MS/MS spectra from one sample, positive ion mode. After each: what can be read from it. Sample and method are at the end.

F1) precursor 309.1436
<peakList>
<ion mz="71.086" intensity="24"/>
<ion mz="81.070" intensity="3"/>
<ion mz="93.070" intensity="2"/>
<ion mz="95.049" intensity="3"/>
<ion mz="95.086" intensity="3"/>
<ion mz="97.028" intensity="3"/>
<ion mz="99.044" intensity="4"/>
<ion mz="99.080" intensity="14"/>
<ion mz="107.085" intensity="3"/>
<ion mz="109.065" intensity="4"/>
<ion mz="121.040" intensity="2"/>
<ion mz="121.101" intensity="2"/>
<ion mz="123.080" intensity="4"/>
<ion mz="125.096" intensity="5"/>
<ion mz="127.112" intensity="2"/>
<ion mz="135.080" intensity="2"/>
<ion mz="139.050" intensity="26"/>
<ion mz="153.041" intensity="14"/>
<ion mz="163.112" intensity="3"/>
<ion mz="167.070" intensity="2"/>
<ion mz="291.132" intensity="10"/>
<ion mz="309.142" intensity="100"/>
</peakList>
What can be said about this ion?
Small ions: 139.050 C6H7N2O2+, 99.080 C6H11O+, 71.086 C5H11+. Tentative formulas, best first: C15H21N2O5+ 0.75. The first would be C15H20N2O5 as [M+H]+. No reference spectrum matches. It comes off at 135 s.

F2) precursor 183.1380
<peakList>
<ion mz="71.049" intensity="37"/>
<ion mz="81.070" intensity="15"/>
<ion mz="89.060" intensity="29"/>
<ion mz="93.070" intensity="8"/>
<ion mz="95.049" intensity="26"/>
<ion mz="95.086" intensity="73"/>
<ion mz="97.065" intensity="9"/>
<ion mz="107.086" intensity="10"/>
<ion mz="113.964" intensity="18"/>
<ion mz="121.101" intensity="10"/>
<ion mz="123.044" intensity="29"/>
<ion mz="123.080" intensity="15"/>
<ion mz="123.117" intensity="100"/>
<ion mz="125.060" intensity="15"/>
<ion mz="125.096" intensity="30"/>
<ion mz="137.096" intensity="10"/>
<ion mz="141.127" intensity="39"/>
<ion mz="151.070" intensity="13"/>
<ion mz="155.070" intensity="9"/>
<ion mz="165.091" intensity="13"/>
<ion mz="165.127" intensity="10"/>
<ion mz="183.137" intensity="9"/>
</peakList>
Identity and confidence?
Mass differences fit C2H2O to 141.127, C2H4O2 to 123.117. C11H19O2+; most likely C11H18O2 as [M+H]+. No structure assigned. It comes off at 135 s.
Possible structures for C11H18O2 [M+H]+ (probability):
  6-(3-hexenyl)tetrahydro-2H-pyran-2-one, CCC=CCCC1CCCC(=O)O1, p=11%
  none of these, p=89%

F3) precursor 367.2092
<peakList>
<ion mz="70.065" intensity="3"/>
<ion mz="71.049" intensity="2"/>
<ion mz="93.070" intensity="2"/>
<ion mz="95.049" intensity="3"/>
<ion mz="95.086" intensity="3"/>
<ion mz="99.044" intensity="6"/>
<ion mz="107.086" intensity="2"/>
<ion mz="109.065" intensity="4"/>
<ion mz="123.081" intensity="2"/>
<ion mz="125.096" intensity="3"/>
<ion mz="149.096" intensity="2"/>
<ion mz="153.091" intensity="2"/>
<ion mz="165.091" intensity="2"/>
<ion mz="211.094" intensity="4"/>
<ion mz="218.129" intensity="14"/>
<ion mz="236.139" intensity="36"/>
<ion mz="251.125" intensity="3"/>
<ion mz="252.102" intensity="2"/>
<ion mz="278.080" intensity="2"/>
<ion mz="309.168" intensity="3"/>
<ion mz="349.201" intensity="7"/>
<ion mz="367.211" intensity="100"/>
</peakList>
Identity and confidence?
Tentatively delta14-9-PhytoF, CCC(O)C=CC(O)C1CC(O)C(CCCCCCCC(=O)O)O1 or a related isomer (C18H32O6, [M+Na]+). It comes off at 136 s.
Possible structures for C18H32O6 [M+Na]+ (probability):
  delta14-9-PhytoF, CCC(O)C=CC(O)C1CC(O)C(CCCCCCCC(=O)O)O1, p=14%
  delta10-13-PhytoF, CCC1OC(C(O)C=CC(O)CCCCCCCC(=O)O)CC1O, p=6%
  delta14-10-PhytoF, CCC(O)C=CC1OC(C(O)CCCCCCCC(=O)O)CC1O, p=6%
  FA 18:2+4O, CCC(O)C1CC(O)C(C=CC(O)CCCCCCCC(=O)O)O1, p=6%
  CCC(O)C1CC(O)C(CC=CCC(O)CCCCCC(=O)O)O1, p=5%
  none of these, p=63%

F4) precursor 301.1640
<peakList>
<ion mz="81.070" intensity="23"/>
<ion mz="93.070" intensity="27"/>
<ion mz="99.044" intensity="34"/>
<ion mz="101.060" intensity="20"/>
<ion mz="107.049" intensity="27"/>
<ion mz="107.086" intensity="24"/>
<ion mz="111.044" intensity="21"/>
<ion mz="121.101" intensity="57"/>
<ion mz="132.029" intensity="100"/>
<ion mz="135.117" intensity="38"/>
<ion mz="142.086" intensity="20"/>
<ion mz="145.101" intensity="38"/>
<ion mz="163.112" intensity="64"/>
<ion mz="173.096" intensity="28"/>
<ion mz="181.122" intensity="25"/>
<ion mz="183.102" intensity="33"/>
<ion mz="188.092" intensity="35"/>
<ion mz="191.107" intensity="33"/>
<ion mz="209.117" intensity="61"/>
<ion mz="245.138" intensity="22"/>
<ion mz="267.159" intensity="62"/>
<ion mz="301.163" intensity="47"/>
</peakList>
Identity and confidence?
Mass differences fit C6H12O6 to 121.101. Composition C15H25O6+; not identified further. A better scan would help confirm this. It comes off at 137 s.

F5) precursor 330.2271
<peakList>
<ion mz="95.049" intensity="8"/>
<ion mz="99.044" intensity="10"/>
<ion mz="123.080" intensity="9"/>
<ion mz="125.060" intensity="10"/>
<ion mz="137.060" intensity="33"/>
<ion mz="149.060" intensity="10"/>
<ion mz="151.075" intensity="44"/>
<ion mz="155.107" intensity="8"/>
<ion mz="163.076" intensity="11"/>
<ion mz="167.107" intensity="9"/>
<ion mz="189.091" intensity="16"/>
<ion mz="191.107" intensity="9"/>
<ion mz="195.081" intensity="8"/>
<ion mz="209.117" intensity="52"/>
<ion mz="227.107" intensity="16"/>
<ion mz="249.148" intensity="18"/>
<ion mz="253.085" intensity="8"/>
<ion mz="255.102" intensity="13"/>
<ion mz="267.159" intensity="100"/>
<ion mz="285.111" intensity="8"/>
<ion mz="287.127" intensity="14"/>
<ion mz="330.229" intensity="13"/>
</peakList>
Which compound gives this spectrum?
C17H32NO5+; most likely C17H28O5 as [M+NH4]+. No structure assigned. It comes off at 139 s.
Possible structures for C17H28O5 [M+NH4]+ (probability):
  Arteether, CCOC1OC2OC3(C)CCC4C(C)CCC(C1C)C24OO3, p=12%
  none of these, p=88%

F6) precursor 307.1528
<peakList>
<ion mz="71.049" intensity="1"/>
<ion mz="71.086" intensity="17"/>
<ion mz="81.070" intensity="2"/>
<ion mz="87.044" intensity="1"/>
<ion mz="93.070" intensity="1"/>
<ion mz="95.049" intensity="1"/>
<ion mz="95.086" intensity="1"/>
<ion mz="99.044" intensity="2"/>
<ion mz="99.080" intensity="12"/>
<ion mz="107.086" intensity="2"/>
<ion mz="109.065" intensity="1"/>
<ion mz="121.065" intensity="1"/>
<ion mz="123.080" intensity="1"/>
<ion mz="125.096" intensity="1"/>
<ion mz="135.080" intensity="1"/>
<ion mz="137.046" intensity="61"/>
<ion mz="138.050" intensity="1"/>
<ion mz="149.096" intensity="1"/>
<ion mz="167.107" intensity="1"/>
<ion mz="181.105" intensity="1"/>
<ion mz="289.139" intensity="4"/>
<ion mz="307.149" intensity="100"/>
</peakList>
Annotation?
Small ions: 99.080 C6H11O+, 71.086 C5H11+. Formula: undetermined. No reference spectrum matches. It comes off at 140 s.

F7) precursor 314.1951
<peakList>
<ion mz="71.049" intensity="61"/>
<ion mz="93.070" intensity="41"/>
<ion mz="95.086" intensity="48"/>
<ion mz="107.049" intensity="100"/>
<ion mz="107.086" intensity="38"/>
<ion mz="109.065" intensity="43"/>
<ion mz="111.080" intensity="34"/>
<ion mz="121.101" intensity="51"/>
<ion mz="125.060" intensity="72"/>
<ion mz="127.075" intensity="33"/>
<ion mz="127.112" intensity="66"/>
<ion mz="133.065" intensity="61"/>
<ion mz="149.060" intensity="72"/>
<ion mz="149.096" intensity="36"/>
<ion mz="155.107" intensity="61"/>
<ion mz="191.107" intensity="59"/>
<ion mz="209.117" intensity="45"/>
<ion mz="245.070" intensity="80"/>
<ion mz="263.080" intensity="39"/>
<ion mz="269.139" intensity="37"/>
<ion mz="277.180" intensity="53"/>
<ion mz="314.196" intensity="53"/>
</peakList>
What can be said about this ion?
Mass differences fit C2H7N to 269.139. Ion formula probably C16H28NO5+. It comes off at 140 s.

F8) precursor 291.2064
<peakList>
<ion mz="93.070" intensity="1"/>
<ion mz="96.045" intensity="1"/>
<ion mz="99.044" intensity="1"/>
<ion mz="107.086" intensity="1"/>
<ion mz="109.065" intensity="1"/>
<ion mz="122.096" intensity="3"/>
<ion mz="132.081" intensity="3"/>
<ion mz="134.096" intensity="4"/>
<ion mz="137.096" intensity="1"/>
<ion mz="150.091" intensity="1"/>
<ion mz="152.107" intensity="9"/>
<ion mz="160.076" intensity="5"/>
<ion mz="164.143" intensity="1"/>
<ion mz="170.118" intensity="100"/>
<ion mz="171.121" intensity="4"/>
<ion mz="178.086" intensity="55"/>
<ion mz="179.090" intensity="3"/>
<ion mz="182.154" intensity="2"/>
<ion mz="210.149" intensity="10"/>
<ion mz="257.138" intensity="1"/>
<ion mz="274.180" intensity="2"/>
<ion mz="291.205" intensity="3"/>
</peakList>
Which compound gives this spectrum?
Ion formula probably C17H27N2O2+. It comes off at 140 s.

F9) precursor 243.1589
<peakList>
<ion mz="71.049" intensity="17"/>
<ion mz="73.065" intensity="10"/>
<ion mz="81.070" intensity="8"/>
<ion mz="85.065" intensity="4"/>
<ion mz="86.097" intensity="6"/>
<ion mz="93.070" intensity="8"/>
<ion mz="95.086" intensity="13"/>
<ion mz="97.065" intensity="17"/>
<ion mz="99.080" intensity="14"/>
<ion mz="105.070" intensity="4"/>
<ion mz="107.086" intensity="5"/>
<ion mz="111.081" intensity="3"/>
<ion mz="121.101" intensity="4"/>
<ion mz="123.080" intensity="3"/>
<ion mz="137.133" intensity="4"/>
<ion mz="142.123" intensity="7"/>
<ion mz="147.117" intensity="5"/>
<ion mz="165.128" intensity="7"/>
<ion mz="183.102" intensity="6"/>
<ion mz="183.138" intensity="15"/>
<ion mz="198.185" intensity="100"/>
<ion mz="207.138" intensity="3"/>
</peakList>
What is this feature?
Mass differences fit C2H4O2 to 183.138. C13H23O4+; most likely C13H22O4 as [M+H]+. No structure assigned. Much of the strong signal is not assigned to this ion. It comes off at 141 s.

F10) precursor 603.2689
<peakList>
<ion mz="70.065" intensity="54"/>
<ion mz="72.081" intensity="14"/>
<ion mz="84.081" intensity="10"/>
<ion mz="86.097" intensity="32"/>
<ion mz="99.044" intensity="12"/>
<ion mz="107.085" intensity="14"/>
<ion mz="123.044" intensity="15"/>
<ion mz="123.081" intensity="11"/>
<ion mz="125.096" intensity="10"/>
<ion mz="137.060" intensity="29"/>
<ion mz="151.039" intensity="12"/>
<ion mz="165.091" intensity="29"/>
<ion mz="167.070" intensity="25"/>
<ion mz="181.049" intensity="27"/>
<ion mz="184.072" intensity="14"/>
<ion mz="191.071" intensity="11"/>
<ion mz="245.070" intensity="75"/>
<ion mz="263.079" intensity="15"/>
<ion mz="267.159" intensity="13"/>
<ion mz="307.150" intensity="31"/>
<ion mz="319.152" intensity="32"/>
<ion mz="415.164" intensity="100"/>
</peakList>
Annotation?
Small ions: 123.044 C7H7O2+, 86.097 C5H12N+, 70.065 C4H8N+. Formula: undetermined. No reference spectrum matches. It comes off at 142 s.

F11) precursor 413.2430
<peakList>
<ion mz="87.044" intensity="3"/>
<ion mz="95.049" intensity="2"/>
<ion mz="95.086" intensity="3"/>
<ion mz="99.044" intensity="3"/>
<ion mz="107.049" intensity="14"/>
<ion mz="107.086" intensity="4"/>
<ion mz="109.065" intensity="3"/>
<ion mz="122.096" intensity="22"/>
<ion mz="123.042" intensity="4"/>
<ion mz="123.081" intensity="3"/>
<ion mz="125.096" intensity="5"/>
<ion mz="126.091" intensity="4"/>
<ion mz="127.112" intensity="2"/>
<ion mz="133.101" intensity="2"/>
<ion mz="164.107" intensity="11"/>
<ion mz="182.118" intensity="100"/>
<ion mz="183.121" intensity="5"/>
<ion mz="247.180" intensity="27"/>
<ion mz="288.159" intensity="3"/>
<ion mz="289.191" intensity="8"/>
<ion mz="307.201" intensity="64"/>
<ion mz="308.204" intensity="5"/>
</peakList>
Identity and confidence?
Ion formula probably C24H33N2O4+. It comes off at 142 s.

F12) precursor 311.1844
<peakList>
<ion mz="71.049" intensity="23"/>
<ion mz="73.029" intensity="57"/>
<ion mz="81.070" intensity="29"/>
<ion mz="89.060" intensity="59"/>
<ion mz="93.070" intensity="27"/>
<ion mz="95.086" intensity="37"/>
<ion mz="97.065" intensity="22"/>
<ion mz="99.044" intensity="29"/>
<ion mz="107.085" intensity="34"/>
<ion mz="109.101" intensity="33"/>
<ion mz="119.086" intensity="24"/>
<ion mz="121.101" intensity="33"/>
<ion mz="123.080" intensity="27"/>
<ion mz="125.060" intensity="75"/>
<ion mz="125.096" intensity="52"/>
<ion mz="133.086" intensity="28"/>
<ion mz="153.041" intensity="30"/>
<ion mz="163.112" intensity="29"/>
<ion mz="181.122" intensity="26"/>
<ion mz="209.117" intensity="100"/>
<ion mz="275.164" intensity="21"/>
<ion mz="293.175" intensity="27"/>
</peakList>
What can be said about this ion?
Mass differences fit H2O to 293.175, 2 H2O to 275.164. Composition C17H27O5+; not identified further. A better scan would help confirm this. It comes off at 144 s.

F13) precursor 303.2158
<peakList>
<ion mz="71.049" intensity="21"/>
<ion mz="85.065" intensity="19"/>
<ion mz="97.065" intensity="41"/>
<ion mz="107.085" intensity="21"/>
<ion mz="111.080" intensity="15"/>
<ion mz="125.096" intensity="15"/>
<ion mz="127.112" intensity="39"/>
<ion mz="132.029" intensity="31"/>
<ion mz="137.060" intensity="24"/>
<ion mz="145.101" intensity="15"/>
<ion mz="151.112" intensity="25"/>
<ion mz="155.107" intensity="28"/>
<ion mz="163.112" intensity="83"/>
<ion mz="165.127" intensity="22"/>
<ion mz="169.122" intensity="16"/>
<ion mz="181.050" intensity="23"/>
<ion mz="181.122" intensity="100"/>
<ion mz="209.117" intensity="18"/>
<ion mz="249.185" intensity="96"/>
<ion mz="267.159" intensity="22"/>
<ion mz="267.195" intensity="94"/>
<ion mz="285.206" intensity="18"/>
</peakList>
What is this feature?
Mass differences fit H2O to 285.206, 2 H2O to 267.195, 3 H2O to 249.185. C16H31O5+; most likely C16H30O5 as [M+H]+. No structure assigned. It comes off at 145 s.

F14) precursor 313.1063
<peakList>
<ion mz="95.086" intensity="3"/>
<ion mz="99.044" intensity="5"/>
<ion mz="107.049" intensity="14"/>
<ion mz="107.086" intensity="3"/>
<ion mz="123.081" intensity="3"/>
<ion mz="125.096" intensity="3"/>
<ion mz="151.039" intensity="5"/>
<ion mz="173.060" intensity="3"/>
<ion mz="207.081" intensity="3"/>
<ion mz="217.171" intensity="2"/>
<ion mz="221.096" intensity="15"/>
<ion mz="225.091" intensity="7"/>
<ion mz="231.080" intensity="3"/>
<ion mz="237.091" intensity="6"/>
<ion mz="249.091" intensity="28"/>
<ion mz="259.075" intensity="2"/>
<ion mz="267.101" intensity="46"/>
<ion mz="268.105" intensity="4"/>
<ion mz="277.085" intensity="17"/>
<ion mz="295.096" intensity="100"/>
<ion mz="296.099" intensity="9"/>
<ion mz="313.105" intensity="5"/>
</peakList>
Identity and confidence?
Mass differences fit H2O to 295.096, 2 H2O to 277.085, CH2O2 to 267.101, CH2O2 + H2O to 249.091. C18H17O5+; most likely C18H16O5 as [M+H]+. No structure assigned. It comes off at 145 s.

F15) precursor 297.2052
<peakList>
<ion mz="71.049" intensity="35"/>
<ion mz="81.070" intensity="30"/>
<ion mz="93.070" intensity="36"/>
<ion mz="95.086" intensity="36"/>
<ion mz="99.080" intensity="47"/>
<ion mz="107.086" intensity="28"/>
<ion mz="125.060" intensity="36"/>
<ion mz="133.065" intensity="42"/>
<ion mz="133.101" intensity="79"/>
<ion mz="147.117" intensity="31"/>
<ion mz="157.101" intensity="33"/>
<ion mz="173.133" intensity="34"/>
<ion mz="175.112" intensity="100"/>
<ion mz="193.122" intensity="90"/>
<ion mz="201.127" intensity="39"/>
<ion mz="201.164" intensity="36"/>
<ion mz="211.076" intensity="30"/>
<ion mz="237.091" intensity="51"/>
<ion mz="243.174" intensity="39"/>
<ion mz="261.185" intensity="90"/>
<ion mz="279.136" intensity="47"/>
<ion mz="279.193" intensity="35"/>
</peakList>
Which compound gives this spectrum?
Mass differences fit 2 H2O to 261.185, 3 H2O to 243.174. C17H29O4+; most likely C17H28O4 as [M+H]+. No structure assigned. It comes off at 147 s.
Possible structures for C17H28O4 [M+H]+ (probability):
  Albocycline K3, CC1=CC=CC(C)(O)CCC(=O)OC(C)C(C)CCC1O, p=11%
  2,3-dihydrocineromycin B, CC1=CCCC(C)C(C)OC(=O)CCC(C)(O)C=CC1O, p=7%
  none of these, p=82%

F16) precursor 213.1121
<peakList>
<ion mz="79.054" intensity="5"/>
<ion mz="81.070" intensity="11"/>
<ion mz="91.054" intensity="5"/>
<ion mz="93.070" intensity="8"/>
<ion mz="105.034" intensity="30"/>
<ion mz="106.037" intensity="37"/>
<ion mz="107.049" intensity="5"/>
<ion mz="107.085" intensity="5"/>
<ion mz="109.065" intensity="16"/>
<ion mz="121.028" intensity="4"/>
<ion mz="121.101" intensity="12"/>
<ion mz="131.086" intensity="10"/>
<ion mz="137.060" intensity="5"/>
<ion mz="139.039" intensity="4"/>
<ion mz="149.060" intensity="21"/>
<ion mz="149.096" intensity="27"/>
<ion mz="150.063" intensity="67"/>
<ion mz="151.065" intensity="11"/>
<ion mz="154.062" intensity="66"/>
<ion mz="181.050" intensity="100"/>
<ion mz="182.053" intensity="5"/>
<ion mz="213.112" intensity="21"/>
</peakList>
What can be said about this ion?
Mass differences fit CH2O2 + H2O to 149.096, C5H8O4 to 81.070. C11H17O4+; most likely C11H16O4 as [M+H]+. No structure assigned. Much of the strong signal is not assigned to this ion. It comes off at 147 s.

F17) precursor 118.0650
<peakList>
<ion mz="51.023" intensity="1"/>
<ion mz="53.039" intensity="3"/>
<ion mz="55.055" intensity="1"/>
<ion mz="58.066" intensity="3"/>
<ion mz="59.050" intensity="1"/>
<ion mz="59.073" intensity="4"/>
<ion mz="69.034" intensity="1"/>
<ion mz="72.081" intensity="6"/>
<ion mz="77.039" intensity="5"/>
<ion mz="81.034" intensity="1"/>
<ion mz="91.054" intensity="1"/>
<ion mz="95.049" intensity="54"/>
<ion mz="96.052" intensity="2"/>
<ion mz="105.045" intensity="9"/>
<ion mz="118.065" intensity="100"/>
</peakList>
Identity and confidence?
Ion formula probably C8H8N+. It comes off at 148 s.

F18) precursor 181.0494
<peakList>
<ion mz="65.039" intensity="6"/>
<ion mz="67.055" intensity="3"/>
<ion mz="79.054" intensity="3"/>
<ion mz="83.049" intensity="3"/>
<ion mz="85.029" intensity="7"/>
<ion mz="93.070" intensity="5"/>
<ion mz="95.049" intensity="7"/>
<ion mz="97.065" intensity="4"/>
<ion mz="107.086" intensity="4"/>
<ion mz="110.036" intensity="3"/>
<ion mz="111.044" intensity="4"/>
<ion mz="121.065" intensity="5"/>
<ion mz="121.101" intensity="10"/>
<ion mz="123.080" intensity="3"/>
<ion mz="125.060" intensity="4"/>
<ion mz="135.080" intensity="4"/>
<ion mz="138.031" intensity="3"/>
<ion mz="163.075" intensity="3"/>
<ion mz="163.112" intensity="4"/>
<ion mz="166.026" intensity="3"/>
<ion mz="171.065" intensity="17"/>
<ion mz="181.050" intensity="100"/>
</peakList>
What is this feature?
Mass differences fit C3H2O3 to 95.049. Tentatively Syringic acid, COc1cc(C(=O)O)cc(OC)c1O (C9H10O5, [M+H-H2O]+). It comes off at 148 s.
Possible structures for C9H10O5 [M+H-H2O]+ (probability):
  Syringic acid, COc1cc(C(=O)O)cc(OC)c1O, p=56%
  3-Hydroxy-4,5-dimethoxybenzoic acid, COc1cc(C(=O)O)cc(O)c1OC, p=5%
  none of these, p=39%

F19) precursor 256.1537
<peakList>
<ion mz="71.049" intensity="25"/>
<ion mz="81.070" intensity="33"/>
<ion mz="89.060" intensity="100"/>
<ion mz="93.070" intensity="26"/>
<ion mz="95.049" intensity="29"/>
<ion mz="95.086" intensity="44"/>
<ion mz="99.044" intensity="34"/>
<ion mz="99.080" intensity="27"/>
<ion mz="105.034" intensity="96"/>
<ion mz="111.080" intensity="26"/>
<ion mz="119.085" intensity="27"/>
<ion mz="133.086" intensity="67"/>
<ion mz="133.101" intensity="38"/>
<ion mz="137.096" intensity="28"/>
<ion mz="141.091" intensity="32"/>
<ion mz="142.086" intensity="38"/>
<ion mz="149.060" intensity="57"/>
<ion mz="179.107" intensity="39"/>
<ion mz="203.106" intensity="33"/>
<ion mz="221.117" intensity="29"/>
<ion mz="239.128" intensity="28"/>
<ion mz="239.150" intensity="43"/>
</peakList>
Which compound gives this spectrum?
Mass differences fit NH3 to 239.128, H2O + NH3 to 221.117. Composition C13H22NO4+; not identified further. A better scan would help confirm this. It comes off at 148 s.

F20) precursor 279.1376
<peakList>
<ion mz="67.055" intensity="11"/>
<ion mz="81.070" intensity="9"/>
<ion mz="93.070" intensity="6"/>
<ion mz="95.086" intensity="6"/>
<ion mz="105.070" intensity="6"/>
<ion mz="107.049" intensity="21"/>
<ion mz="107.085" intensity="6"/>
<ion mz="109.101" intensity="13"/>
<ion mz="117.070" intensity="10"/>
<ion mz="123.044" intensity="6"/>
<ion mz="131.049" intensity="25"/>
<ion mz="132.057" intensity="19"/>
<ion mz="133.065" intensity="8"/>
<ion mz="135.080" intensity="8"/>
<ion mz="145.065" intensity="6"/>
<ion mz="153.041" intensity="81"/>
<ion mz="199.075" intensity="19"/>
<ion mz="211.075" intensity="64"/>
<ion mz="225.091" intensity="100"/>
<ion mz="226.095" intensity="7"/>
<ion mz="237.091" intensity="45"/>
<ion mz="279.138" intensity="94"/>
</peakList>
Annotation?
Mass differences fit C3H6 to 237.091, C5H8 to 211.075. Tentatively Oc1ccc2cc1Oc1ccc(cc1)CCC=CC=CC2 or a related isomer (C19H18O2, [M+H]+). It comes off at 149 s.
Possible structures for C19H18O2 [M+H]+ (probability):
  Oc1ccc2cc1Oc1ccc(cc1)CCC=CC=CC2, p=41%
  Oc1ccc2cc1-c1cc(ccc1O)CCC=CC=CC2, p=3%
  none of these, p=56%

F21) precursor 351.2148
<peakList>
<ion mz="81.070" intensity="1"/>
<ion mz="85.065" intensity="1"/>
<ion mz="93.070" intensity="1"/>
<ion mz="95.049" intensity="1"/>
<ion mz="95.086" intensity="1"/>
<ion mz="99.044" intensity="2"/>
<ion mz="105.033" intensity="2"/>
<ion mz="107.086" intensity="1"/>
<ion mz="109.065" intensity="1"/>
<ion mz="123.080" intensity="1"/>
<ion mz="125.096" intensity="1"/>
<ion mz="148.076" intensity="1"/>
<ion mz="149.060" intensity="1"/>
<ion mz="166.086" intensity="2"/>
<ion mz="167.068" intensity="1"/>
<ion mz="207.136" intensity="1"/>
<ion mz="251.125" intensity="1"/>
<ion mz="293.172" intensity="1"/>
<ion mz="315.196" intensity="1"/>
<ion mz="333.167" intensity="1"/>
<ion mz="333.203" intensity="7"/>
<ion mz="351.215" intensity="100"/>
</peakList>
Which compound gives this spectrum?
Mass differences fit H2O to 333.203. Composition C20H31O5+; not identified further. A better scan would help confirm this. It comes off at 149 s.

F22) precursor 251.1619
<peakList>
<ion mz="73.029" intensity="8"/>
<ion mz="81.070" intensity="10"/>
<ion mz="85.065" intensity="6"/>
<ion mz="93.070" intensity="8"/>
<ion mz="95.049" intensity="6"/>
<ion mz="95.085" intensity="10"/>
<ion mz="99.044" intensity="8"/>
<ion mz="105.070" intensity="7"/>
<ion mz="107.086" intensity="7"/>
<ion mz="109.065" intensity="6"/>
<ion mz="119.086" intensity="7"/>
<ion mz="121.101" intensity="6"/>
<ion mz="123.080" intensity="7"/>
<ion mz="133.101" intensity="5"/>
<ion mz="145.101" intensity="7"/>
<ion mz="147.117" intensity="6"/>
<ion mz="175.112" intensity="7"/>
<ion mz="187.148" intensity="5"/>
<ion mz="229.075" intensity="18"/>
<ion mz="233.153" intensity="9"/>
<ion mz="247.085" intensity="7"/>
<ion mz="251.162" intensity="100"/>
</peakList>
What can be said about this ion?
Small ions: 95.085 C7H11+, 81.070 C6H9+, 73.029 C3H5O2+. Formula: undetermined. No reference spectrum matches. It comes off at 151 s.

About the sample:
Source given for the study: environmental samples
Acquired on: Q Exactive
Preparation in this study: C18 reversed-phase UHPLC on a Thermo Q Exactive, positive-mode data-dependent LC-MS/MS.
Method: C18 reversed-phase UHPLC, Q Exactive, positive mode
Title: EMP 500 Metabolomics
